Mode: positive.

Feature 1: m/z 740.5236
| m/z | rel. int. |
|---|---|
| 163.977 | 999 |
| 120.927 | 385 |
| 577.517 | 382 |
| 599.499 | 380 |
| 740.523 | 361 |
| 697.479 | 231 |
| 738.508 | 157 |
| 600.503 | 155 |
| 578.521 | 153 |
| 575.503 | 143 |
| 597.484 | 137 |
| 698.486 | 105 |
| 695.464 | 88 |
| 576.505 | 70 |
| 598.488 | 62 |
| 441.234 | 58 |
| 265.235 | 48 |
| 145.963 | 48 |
Ion formula probably C39H76NNaO8P+. Likely class: Glycerophospholipids. Observed at 455 s.
Annotated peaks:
740.523 precursor
697.479 C37H71NaO8P+ (loss of C2H5N)
695.464 C37H69NaO8P+ (loss of C2H7N)
599.499 C37H68NaO4+ (loss of C2H8NO4P)
145.963 C3HNO4P+

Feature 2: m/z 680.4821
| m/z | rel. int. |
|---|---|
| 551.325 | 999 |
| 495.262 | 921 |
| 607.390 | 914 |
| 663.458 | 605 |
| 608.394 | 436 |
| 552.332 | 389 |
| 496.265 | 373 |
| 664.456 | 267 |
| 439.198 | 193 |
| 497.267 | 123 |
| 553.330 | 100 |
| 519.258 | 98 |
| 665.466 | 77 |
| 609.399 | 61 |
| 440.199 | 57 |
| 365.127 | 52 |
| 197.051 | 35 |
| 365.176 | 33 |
Ion formula probably C42H67NO4P+. Likely class: Organic phosphoric acids and derivatives. Observed at 450 s.
Annotated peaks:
663.458 C42H64O4P+ (loss of NH3)
607.390 C38H56O4P+ (loss of C4H11N)
551.325 C34H48O4P+ (loss of C8H19N)
495.262 C30H40O4P+ (loss of C12H27N)

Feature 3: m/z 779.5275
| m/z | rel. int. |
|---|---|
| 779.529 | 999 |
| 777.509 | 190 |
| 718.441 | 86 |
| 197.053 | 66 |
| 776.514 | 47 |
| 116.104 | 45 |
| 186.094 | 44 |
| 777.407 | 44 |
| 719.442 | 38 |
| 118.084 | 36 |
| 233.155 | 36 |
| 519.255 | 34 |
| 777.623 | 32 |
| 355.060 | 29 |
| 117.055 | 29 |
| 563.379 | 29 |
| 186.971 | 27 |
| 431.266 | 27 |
Low-mass fragments fit 117.055 C5H9O3+. Observed at 454 s.

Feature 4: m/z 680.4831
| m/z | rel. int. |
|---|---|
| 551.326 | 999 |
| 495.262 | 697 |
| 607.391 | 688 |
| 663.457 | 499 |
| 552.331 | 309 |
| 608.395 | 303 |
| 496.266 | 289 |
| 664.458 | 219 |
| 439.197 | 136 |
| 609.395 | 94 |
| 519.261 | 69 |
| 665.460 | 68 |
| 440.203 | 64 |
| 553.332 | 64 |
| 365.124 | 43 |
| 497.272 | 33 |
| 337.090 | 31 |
[M+NH4]+ of C42H63O4P, probably Tris(2,4-di-tert-butylphenyl)phosphate, CC(C)(C)c1ccc(OP(=O)(Oc2ccc(C(C)(C)C)cc2C(C)(C)C)Oc2ccc(C(C)(C)C)cc2C(C)(C)C)c(C(C)(C)C)c1. Likely class: Organic phosphoric acids and derivatives. Observed at 451 s.
Annotated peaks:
663.457 C42H64O4P+ (loss of NH3)
607.391 C38H56O4P+ (loss of C4H11N)
551.326 C34H48O4P+ (loss of C8H19N)
495.262 C30H40O4P+ (loss of C12H27N)
Structure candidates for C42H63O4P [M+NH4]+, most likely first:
Tris(2,4-di-tert-butylphenyl)phosphate, CC(C)(C)c1ccc(OP(=O)(Oc2ccc(C(C)(C)C)cc2C(C)(C)C)Oc2ccc(C(C)(C)C)cc2C(C)(C)C)c(C(C)(C)C)c1, p=74%
something else, p=26%

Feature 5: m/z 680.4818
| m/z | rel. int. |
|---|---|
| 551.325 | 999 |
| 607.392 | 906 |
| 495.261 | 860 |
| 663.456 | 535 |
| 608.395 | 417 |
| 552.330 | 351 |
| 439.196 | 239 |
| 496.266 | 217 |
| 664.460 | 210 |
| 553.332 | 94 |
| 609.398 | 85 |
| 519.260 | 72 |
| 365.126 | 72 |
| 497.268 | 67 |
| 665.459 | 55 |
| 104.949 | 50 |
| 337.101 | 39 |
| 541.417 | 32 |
[M+NH4]+ of C42H63O4P, probably Tris(2,4-di-tert-butylphenyl)phosphate, CC(C)(C)c1ccc(OP(=O)(Oc2ccc(C(C)(C)C)cc2C(C)(C)C)Oc2ccc(C(C)(C)C)cc2C(C)(C)C)c(C(C)(C)C)c1. Likely class: Organic phosphoric acids and derivatives. Observed at 444 s.
Annotated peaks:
663.456 C42H64O4P+ (loss of NH3)
607.392 C38H56O4P+ (loss of C4H11N)
551.325 C34H48O4P+ (loss of C8H19N)
Structure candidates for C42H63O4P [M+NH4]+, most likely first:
Tris(2,4-di-tert-butylphenyl)phosphate, CC(C)(C)c1ccc(OP(=O)(Oc2ccc(C(C)(C)C)cc2C(C)(C)C)Oc2ccc(C(C)(C)C)cc2C(C)(C)C)c(C(C)(C)C)c1, p=74%
something else, p=26%

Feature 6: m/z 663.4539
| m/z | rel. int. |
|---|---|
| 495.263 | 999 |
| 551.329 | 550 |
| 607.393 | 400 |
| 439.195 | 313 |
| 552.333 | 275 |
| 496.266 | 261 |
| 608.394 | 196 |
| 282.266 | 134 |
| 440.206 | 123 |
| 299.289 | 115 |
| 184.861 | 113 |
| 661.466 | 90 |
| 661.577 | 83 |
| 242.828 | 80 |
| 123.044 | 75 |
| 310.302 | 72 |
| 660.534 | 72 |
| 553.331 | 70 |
[M+H]+ of C42H63O4P, probably Tris(2,4-di-tert-butylphenyl)phosphate, CC(C)(C)c1ccc(OP(=O)(Oc2ccc(C(C)(C)C)cc2C(C)(C)C)Oc2ccc(C(C)(C)C)cc2C(C)(C)C)c(C(C)(C)C)c1. Likely class: Organic phosphoric acids and derivatives. Observed at 448 s.
Annotated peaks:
607.393 C38H56O4P+ (loss of C4H8)
551.329 C34H48O4P+ (loss of C8H16)
495.263 C30H40O4P+ (loss of C12H24)
Structure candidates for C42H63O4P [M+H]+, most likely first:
Tris(2,4-di-tert-butylphenyl)phosphate, CC(C)(C)c1ccc(OP(=O)(Oc2ccc(C(C)(C)C)cc2C(C)(C)C)Oc2ccc(C(C)(C)C)cc2C(C)(C)C)c(C(C)(C)C)c1, p=79%
something else, p=21%

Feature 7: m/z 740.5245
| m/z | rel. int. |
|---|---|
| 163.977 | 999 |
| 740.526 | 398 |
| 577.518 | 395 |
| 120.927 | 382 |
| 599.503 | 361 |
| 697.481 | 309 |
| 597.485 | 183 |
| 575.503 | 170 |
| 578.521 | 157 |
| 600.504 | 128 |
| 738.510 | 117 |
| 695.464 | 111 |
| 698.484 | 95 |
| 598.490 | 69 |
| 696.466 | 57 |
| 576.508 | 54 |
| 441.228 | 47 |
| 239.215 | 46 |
Ion formula probably C39H76NNaO8P+. Likely class: Glycerophospholipids. Observed at 453 s.
Annotated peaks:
740.526 precursor
697.481 C37H71NaO8P+ (loss of C2H5N)
695.464 C37H69NaO8P+ (loss of C2H7N)
599.503 C37H68NaO4+ (loss of C2H8NO4P)

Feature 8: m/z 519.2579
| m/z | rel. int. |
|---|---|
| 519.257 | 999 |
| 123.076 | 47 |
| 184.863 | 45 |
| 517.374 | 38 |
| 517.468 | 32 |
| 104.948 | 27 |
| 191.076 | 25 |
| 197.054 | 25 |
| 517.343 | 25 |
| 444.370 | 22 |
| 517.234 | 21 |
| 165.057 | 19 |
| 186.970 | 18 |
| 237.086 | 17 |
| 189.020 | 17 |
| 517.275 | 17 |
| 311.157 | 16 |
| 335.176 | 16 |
Ion formula probably C27H34F3N4O3+. A better scan would help confirm this. Observed at 456 s.

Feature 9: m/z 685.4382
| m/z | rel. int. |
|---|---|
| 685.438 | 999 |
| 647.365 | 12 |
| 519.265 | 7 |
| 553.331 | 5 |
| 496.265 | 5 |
Ion formula probably C42H63NaO4P+. This ion alone may not settle the call. Observed at 474 s.

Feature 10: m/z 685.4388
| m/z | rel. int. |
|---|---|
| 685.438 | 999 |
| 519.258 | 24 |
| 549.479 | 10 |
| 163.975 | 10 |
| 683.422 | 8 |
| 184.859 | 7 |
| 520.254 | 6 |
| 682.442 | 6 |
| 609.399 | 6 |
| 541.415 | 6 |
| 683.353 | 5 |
The ion is C42H63NaO4P+. This ion alone may not settle the call. Observed at 436 s.

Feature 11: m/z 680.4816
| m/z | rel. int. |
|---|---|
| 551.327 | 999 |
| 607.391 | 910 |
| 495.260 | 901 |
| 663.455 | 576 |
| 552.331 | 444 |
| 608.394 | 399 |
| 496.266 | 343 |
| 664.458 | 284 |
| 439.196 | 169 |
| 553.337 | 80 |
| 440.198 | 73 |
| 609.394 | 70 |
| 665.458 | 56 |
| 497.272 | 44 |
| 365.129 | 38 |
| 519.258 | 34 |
[M+NH4]+ of C42H63O4P, probably Tris(2,4-di-tert-butylphenyl)phosphate, CC(C)(C)c1ccc(OP(=O)(Oc2ccc(C(C)(C)C)cc2C(C)(C)C)Oc2ccc(C(C)(C)C)cc2C(C)(C)C)c(C(C)(C)C)c1. Likely class: Organic phosphoric acids and derivatives. Observed at 448 s.
Annotated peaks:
663.455 C42H64O4P+ (loss of NH3)
607.391 C38H56O4P+ (loss of C4H11N)
551.327 C34H48O4P+ (loss of C8H19N)
Structure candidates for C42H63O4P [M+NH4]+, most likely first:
Tris(2,4-di-tert-butylphenyl)phosphate, CC(C)(C)c1ccc(OP(=O)(Oc2ccc(C(C)(C)C)cc2C(C)(C)C)Oc2ccc(C(C)(C)C)cc2C(C)(C)C)c(C(C)(C)C)c1, p=74%
something else, p=26%

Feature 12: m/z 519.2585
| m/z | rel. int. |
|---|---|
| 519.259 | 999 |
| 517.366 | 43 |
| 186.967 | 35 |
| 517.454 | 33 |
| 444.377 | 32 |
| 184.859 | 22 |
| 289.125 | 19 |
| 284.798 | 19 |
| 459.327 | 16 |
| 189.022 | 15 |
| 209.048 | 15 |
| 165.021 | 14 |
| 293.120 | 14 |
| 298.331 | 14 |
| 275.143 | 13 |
Ion formula probably C27H34F3N4O3+. A better scan would help confirm this. Observed at 441 s.

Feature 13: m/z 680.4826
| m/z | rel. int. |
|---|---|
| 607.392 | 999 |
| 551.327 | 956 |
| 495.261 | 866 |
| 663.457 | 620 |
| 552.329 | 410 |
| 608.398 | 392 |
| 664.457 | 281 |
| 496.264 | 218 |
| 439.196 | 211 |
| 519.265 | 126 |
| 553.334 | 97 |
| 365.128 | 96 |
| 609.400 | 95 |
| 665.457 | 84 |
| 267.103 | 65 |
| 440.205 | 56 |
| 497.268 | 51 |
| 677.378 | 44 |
[M+NH4]+ of C42H63O4P; probably Tris(2,4-di-tert-butylphenyl)phosphate, CC(C)(C)c1ccc(OP(=O)(Oc2ccc(C(C)(C)C)cc2C(C)(C)C)Oc2ccc(C(C)(C)C)cc2C(C)(C)C)c(C(C)(C)C)c1 or a near isomer. Likely class: Organic phosphoric acids and derivatives. Observed at 483 s.
Annotated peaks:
663.457 C42H64O4P+ (loss of NH3)
607.392 C38H56O4P+ (loss of C4H11N)
551.327 C34H48O4P+ (loss of C8H19N)
365.128 C22H22O3P+
Structure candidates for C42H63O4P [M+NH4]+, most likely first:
Tris(2,4-di-tert-butylphenyl)phosphate, CC(C)(C)c1ccc(OP(=O)(Oc2ccc(C(C)(C)C)cc2C(C)(C)C)Oc2ccc(C(C)(C)C)cc2C(C)(C)C)c(C(C)(C)C)c1, p=49%
something else, p=51%

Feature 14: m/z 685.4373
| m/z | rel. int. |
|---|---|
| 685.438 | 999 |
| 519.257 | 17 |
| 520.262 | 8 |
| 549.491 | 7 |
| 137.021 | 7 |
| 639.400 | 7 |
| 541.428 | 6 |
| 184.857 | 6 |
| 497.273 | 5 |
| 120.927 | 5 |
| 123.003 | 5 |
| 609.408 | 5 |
Ion formula probably C42H63NaO4P+. This ion alone may not settle the call. Observed at 438 s.

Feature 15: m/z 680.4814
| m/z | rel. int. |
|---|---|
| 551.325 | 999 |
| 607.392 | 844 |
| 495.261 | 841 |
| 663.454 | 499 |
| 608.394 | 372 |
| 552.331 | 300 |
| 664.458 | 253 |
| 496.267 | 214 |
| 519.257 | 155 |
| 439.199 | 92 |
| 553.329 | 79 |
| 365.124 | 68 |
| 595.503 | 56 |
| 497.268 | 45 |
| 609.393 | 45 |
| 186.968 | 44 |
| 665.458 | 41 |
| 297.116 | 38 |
[M+NH4]+ of C42H63O4P; probably Tris(2,4-di-tert-butylphenyl)phosphate, CC(C)(C)c1ccc(OP(=O)(Oc2ccc(C(C)(C)C)cc2C(C)(C)C)Oc2ccc(C(C)(C)C)cc2C(C)(C)C)c(C(C)(C)C)c1 or a near isomer. Likely class: Organic phosphoric acids and derivatives. Observed at 482 s.
Annotated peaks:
663.454 C42H64O4P+ (loss of NH3)
607.392 C38H56O4P+ (loss of C4H11N)
551.325 C34H48O4P+ (loss of C8H19N)
Structure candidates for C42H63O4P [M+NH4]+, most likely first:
Tris(2,4-di-tert-butylphenyl)phosphate, CC(C)(C)c1ccc(OP(=O)(Oc2ccc(C(C)(C)C)cc2C(C)(C)C)Oc2ccc(C(C)(C)C)cc2C(C)(C)C)c(C(C)(C)C)c1, p=49%
something else, p=51%

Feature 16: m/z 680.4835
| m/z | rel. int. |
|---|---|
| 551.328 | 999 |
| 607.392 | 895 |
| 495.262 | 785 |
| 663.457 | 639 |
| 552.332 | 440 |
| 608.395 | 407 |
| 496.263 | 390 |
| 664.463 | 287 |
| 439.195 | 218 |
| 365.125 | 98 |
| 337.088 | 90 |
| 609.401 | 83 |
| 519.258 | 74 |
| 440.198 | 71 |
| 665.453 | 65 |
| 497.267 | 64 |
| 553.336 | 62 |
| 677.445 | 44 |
Ion formula probably C42H67NO4P+. Likely class: Organic phosphoric acids and derivatives. Observed at 486 s.
Annotated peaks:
663.457 C42H64O4P+ (loss of NH3)
607.392 C38H56O4P+ (loss of C4H11N)
551.328 C34H48O4P+ (loss of C8H19N)
495.262 C30H40O4P+ (loss of C12H27N)

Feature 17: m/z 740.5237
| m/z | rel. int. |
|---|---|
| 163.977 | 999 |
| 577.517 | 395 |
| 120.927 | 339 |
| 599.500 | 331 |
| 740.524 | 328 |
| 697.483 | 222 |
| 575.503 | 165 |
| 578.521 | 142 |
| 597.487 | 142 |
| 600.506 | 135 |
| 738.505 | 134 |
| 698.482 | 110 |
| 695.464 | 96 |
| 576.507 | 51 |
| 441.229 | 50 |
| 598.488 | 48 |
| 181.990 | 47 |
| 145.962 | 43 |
Ion formula probably C39H76NNaO8P+. Likely class: Glycerophospholipids. Observed at 451 s.
Annotated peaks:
740.524 precursor
697.483 C37H71NaO8P+ (loss of C2H5N)
695.464 C37H69NaO8P+ (loss of C2H7N)
599.500 C37H68NaO4+ (loss of C2H8NO4P)
145.962 CH2NNaO4P+

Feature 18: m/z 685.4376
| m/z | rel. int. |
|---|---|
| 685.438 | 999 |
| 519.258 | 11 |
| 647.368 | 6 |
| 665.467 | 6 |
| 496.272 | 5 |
Ion formula probably C42H63NaO4P+. This ion alone may not settle the call. Observed at 478 s.

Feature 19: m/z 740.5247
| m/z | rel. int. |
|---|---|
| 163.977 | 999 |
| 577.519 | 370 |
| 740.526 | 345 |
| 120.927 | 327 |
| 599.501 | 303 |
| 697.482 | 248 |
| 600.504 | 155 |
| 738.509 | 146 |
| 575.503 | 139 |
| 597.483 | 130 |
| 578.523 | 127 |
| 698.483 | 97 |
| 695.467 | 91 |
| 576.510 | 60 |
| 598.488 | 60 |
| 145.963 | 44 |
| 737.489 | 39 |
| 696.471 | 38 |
Tentatively the lipid PE 34:1 (C39H76NO8P, [M+Na]+). Observed at 457 s.
Annotated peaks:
740.526 precursor
697.482 C37H71NaO8P+ (loss of C2H5N)
695.467 C37H69NaO8P+ (loss of C2H7N)
600.504 C33H72NNaO4P+ (loss of C6H4O4)
599.501 C37H68NaO4+ (loss of C2H8NO4P)
145.963 C3HNO4P+

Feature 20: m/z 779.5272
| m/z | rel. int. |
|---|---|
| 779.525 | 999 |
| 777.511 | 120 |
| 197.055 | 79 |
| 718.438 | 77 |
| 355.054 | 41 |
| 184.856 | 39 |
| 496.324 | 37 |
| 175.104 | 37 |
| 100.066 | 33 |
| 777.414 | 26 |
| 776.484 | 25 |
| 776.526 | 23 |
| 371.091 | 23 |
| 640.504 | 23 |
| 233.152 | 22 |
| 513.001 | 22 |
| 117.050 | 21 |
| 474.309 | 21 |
Unknown. Observed at 452 s.

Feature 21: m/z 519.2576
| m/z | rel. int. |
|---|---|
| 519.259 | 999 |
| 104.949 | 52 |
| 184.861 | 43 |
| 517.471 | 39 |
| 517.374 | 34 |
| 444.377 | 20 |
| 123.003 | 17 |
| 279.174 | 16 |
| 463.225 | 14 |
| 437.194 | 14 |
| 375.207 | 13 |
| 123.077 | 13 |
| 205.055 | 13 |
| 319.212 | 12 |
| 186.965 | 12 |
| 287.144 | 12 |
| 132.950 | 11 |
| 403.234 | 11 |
Ion formula probably C27H34F3N4O3+. A better scan would help confirm this. Observed at 458 s.

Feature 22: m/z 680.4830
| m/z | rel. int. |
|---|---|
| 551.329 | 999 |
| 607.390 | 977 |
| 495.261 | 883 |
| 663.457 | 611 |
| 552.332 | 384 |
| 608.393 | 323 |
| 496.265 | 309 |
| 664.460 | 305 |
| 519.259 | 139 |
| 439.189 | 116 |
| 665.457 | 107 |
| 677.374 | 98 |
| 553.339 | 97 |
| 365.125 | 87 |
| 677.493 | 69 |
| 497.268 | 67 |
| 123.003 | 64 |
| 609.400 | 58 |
Ion formula probably C42H67NO4P+. Likely class: Organic phosphoric acids and derivatives. Observed at 488 s.
Annotated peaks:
663.457 C42H64O4P+ (loss of NH3)
607.390 C38H56O4P+ (loss of C4H11N)
551.329 C34H48O4P+ (loss of C8H19N)

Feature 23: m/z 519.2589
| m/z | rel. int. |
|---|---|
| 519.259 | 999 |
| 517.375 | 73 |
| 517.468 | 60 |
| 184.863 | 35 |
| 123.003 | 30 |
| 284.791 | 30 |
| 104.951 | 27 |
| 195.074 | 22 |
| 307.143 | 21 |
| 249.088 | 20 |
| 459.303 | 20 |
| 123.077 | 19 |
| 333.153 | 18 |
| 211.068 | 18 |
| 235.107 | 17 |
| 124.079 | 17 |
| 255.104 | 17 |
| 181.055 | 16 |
Ion formula probably C27H34F3N4O3+. A better scan would help confirm this. Observed at 454 s.

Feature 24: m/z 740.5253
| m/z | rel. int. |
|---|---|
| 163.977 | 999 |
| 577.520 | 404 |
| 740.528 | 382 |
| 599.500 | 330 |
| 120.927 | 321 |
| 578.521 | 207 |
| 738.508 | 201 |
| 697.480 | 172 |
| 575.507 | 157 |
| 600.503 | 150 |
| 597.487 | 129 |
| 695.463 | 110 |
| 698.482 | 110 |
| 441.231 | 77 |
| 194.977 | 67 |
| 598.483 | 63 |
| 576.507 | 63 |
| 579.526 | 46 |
Tentatively the lipid PE 34:1 (C39H76NO8P, [M+Na]+). Observed at 487 s.
Annotated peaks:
740.528 precursor
697.480 C37H71NaO8P+ (loss of C2H5N)
695.463 C37H69NaO8P+ (loss of C2H7N)
599.500 C37H68NaO4+ (loss of C2H8NO4P)
575.507 C37H67O4+ (loss of C2H9NNaO4P)

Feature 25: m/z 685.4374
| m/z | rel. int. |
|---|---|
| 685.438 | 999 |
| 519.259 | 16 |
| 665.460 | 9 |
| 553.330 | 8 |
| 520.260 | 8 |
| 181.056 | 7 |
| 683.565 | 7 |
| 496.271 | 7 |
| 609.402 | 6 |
Ion formula probably C42H63NaO4P+. This ion alone may not settle the call. Observed at 444 s.

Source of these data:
Source: Photobacterium galatheae
Mass spectrometer: impact HD
Sample: strain: DSM 100496; setting: growth temperature 30 C; medium: DSMZ medium 535; extract: water
Project: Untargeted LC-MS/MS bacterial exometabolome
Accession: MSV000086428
